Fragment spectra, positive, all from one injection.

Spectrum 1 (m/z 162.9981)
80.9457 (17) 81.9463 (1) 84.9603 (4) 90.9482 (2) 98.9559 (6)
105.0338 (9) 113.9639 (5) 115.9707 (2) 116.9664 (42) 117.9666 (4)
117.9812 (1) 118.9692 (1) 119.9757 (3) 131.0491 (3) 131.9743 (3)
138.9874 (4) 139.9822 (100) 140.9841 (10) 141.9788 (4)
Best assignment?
Reads as inorganic or metal-containing ion. Eluted at 8.1 min.

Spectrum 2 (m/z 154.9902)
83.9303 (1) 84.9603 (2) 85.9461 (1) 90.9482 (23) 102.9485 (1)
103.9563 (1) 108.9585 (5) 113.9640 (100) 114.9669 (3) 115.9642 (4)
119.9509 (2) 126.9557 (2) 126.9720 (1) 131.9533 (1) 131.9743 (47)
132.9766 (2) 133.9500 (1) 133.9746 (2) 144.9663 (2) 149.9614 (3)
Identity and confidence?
Reads as inorganic or metal-containing ion. Eluted at 8.1 min.

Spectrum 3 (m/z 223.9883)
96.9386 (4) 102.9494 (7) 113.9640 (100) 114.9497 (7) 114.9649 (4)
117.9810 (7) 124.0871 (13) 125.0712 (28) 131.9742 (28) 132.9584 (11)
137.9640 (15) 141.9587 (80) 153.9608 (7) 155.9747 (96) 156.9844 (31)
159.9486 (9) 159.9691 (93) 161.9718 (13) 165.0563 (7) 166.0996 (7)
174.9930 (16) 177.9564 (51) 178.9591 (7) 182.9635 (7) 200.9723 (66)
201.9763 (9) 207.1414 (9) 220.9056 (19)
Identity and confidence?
Reads as inorganic or metal-containing ion. Eluted at 8.1 min.

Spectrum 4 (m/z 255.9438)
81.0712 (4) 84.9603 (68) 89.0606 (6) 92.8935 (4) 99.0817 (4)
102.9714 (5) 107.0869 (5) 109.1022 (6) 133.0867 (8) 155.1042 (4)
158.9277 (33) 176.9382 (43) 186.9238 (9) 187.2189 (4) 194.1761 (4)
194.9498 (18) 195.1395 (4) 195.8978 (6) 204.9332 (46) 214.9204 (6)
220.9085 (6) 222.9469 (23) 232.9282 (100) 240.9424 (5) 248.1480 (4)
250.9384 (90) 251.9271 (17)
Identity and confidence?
Reads as inorganic or metal-containing ion. Eluted at 8.1 min.

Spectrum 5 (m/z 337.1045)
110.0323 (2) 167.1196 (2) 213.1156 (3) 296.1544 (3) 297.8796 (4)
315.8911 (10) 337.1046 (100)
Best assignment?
The ion is C18H18NaO5+. Another ion of the same compound would help confirm this. Eluted at 8.1 min.

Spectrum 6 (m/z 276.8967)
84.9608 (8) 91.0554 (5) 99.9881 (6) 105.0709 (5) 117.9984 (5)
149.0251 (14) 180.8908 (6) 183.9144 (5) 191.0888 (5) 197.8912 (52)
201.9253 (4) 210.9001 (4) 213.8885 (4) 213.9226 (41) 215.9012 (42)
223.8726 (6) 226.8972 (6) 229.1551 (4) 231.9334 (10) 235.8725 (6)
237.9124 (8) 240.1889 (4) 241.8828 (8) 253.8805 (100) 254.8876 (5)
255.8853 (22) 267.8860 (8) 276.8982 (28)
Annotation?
Reads as inorganic or metal-containing ion. Eluted at 8.1 min.

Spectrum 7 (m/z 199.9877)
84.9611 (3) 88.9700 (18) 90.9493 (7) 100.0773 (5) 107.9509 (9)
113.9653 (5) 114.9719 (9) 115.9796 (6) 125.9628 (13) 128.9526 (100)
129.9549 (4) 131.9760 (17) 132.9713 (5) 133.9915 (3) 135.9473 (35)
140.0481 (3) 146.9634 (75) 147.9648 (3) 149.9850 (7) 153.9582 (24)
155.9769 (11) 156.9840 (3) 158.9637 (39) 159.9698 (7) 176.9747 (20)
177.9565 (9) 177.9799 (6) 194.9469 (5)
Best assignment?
Reads as inorganic or metal-containing ion. Eluted at 8.1 min.

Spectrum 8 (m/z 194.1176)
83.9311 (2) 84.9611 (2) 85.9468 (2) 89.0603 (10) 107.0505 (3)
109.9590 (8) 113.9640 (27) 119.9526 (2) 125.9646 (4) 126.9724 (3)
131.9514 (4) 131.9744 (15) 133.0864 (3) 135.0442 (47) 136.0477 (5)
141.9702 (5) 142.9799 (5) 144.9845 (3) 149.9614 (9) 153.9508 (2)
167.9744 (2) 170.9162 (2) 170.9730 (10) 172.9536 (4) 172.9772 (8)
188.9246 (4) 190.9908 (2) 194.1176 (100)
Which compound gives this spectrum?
Ion formula probably C11H16NO2+. Eluted at 8.1 min.

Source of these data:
Listed for the study as a whole: Homo sapiens, environmental samples
MS platform: Orbitrap (Q-Exactive)
Preparation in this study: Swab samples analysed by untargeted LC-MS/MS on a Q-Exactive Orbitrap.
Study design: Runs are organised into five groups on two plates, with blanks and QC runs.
Material: swab
MassIVE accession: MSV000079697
